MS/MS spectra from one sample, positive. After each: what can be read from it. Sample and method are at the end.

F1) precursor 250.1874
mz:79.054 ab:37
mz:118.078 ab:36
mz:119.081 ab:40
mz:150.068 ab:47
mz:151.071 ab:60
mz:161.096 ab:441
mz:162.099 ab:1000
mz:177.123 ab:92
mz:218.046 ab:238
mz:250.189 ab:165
Best ion formula, uncertain: C16H25O2+. The selected precursor is its M+1 isotope peak. Observed at 1145 s.

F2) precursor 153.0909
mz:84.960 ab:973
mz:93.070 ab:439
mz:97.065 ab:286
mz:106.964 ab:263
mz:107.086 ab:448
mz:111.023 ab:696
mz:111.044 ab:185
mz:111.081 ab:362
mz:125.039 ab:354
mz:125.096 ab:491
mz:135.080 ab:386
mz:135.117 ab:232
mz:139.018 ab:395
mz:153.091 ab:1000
The ion is C9H13O2+. Observed at 367 s.
Fragment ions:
- m/z 93.070 C7H9+ (C2H4O2 lost)
- m/z 97.065 C6H9O+ (C3H4O lost)
- m/z 107.086 C8H11+ (CH2O2 lost)
- m/z 111.044 C6H7O2+ (C3H6 lost)
- m/z 111.081 C7H11O+ (C2H2O lost)
- m/z 125.096 C8H13O+ (CO lost)
- m/z 135.080 C9H11O+ (H2O lost)
- m/z 153.091 C9H13O2+ precursor

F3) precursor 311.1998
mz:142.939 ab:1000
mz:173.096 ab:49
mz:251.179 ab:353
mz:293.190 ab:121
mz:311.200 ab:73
Best ion formula, uncertain: C19H28NaO2+. This ion alone may not settle the call. Much of the strong signal is not assigned to this ion. Observed at 1131 s.

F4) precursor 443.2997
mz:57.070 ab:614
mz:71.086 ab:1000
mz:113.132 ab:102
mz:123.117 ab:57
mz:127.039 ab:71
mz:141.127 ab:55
Best ion formula, uncertain: C24H43O7+. Observed at 1185 s.
Fragment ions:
- m/z 57.070 C4H9+
- m/z 71.086 C5H11+
- m/z 113.132 C8H17+
- m/z 123.117 C9H15+
- m/z 127.039 C6H7O3+
- m/z 141.127 C9H17O+

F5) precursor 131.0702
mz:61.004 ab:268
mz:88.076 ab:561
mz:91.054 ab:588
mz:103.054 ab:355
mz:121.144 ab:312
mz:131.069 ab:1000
Best ion formula, uncertain: C6H11O3+. Observed at 197 s.

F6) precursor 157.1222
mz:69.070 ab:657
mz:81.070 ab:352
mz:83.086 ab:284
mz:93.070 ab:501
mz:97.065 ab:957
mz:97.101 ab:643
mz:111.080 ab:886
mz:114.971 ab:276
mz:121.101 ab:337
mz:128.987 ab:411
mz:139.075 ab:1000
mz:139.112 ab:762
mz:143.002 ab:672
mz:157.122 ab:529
C9H17O2+; most likely C9H16O2 as [M+H]+. No structure assigned. Observed at 474 s.
Fragment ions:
- m/z 69.070 C5H9+ (C4H8O2 lost)
- m/z 81.070 C6H9+ (C3H8O2 lost)
- m/z 83.086 C6H11+ (C3H6O2 lost)
- m/z 93.070 C7H9+ (C2H8O2 lost)
- m/z 97.065 C6H9O+ (C3H8O lost)
- m/z 97.101 C7H13+ (C2H4O2 lost)
- m/z 111.080 C7H11O+ (C2H6O lost)
- m/z 121.101 C9H13+ (2 H2O lost)
- m/z 139.112 C9H15O+ (H2O lost)
- m/z 157.122 C9H17O2+ precursor

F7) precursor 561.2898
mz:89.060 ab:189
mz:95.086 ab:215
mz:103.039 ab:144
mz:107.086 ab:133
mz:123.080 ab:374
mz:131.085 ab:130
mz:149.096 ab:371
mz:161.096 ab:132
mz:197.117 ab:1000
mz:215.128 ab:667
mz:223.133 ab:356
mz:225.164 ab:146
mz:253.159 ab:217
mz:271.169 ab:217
Best ion formula, uncertain: C27H45O12+. Observed at 958 s.
Fragment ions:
- m/z 89.060 C4H9O2+
- m/z 95.086 C7H11+
- m/z 103.039 C4H7O3+
- m/z 107.086 C8H11+
- m/z 123.080 C8H11O+
- m/z 131.085 C10H11+
- m/z 149.096 C10H13O+
- m/z 161.096 C11H13O+
- m/z 197.117 C11H17O3+
- m/z 215.128 C11H19O4+
- m/z 223.133 C13H19O3+
- m/z 225.164 C17H21+
- m/z 253.159 C18H21O+
- m/z 271.169 C18H23O2+

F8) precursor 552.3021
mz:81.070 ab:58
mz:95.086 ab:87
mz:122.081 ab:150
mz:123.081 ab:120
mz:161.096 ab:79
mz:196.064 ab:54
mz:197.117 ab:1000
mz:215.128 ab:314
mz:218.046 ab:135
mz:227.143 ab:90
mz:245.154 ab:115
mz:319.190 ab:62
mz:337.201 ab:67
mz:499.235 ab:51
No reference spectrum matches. Formula: undetermined. Fragments with one fitting formula: 123.081 C8H11O+, 122.081 C4H12NO3+, 95.086 C7H11+, 81.070 C6H9+. Observed at 900 s.

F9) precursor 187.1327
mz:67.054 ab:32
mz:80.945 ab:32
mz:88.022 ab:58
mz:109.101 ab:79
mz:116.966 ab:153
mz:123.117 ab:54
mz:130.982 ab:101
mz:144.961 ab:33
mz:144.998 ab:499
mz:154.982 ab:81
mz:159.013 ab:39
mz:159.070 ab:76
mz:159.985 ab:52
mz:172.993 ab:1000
Best ion formula, uncertain: C10H19O3+. This ion alone may not settle the call. Much of the strong signal is not assigned to this ion. Observed at 50 s.

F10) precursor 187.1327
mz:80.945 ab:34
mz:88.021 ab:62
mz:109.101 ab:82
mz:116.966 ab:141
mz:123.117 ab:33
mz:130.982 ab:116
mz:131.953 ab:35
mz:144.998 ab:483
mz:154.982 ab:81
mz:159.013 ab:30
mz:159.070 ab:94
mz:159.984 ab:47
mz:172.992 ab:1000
Best ion formula, uncertain: C10H19O3+. This ion alone may not settle the call. Much of the strong signal is not assigned to this ion. Observed at 407 s.

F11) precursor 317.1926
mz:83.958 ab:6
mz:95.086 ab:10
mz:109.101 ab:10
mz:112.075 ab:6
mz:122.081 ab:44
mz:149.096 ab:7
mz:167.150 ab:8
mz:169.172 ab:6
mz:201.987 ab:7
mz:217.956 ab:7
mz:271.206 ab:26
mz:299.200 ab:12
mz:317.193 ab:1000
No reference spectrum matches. Formula: undetermined. Fragments with one fitting formula: 149.096 C10H13O+, 122.081 C4H12NO3+, 109.101 C8H13+, 95.086 C7H11+. Observed at 1187 s.

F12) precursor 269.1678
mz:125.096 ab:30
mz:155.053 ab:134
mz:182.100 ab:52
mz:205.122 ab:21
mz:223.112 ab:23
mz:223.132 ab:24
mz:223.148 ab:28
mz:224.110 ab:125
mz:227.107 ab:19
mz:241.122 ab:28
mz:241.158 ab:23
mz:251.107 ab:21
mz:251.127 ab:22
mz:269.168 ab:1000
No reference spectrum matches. Tentative formulas, best first: C14H25N2OS+ (40% of fragment height). Neutral losses: C2H7N to 224.110. Fragments with one fitting formula: 125.096 C8H13O+. Observed at 849 s.

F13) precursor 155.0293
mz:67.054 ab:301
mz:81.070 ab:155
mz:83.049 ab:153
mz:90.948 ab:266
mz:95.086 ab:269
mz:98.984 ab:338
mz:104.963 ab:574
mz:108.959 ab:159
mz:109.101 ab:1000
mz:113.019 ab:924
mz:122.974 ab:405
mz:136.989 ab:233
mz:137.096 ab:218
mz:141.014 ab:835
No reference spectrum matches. Formula: undetermined. Neutral losses: C2H2O to 113.019. Fragments with one fitting formula: 67.054 C5H7+. Observed at 101 s.

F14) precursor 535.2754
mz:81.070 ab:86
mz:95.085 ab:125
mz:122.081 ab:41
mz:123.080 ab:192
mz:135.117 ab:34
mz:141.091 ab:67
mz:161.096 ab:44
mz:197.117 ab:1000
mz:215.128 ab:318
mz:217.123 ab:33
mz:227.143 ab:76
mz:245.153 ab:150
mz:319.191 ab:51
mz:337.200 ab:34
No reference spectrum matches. Tentative formulas, best first: C25H43O12+ (90% of fragment height). Under C25H43O12+: main product ions: 245.153 C16H21O2+, 227.143 C16H19O+, 215.128 C11H19O4+, 197.117 C11H17O3+, 161.096 C11H13O+, 141.091 C8H13O2+, 123.080 C8H11O+, 95.085 C7H11+, 81.070 C6H9+. Observed at 901 s.

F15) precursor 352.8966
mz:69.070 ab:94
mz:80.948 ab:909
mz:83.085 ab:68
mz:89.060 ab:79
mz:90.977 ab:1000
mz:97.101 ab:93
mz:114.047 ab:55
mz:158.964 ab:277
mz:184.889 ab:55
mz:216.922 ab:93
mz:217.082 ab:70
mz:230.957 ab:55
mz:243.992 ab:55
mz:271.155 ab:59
Likely inorganic or metal-containing ion. Observed at 1215 s.

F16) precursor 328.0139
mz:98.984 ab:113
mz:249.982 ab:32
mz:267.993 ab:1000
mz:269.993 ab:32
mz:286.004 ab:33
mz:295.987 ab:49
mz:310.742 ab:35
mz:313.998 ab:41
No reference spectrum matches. Tentative formulas, best first: C14H12Cl2NO4+ (75% of fragment height). Neutral losses: C2H4O2 to 267.993. Observed at 233 s.

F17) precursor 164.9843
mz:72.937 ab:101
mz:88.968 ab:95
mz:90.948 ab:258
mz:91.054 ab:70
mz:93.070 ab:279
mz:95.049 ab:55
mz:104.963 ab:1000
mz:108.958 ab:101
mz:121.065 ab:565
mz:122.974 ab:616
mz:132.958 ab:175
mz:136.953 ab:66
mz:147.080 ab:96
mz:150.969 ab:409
Probably not a sample metabolite as such: iron adduct ion, FeC3H9O4+. Observed at 415 s.

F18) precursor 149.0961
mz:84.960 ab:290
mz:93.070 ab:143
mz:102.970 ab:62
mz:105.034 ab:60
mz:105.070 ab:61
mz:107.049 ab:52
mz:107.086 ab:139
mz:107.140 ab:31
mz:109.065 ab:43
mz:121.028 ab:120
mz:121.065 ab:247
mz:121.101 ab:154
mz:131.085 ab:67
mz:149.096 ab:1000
The ion is C10H13O+. Observed at 968 s.
Fragment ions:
- m/z 93.070 C7H9+ (C3H4O lost)
- m/z 105.034 C7H5O+ (C3H8 lost)
- m/z 105.070 C8H9+ (C2H4O lost)
- m/z 107.049 C7H7O+ (C3H6 lost)
- m/z 107.086 C8H11+ (C2H2O lost)
- m/z 109.065 C7H9O+ (C3H4 lost)
- m/z 121.065 C8H9O+ (C2H4 lost)
- m/z 121.101 C9H13+ (CO lost)
- m/z 131.085 C10H11+ (H2O lost)
- m/z 149.096 C10H13O+ precursor

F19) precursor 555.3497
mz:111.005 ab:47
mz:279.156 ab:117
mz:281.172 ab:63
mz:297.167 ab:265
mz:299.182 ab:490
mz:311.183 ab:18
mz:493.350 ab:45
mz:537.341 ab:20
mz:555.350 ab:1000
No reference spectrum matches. Tentative formulas, best first: C28H52NaO9+ (92% of fragment height). The first would be C28H52O9 as [M+Na]+. Under C28H52NaO9+: fragments: 537.341 C28H50NaO8+, 493.350 C27H50NaO6+, 299.182 C14H28NaO5+, 297.167 C14H26NaO5+, 281.172 C14H26NaO4+, 279.156 C14H24NaO4+, 111.005 C3H4NaO3+. Observed at 1165 s.

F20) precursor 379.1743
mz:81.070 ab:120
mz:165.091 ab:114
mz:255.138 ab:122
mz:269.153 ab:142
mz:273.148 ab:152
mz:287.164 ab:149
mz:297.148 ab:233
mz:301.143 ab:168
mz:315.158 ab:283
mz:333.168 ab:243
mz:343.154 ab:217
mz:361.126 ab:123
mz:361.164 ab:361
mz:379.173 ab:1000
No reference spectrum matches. Formula: undetermined. Neutral losses: H2O to 361.164, 2 H2O to 343.154, CH2O2 to 333.168, CH2O2 + H2O to 315.158. Fragments with one fitting formula: 81.070 C6H9+. Observed at 881 s.

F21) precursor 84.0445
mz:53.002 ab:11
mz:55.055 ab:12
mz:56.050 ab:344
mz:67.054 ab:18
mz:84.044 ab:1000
C4H6NO+; most likely C4H5NO as [M+H]+. No structure assigned. Observed at 881 s.
Fragment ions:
- m/z 56.050 C3H6N+ (CO lost)
- m/z 84.044 C4H6NO+ precursor

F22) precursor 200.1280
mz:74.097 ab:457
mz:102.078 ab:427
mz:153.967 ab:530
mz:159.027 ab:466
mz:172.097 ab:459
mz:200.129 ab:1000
Best ion formula, uncertain: C10H18NO3+. Observed at 1158 s.

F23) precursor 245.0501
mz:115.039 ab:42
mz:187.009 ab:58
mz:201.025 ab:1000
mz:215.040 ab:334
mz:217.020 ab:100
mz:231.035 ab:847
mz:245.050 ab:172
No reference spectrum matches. Tentative formulas, best first: C10H14ClN2OS+ (94% of fragment height). Neutral losses: CH2O to 215.040. Observed at 1333 s.

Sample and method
MS platform: Q Exactive HF
Method: LC-HRMS Q Exactive HF, positive mode
Extract: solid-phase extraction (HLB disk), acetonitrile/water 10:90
Material: river surface water
Setting: river, Luxembourg monitoring
Title: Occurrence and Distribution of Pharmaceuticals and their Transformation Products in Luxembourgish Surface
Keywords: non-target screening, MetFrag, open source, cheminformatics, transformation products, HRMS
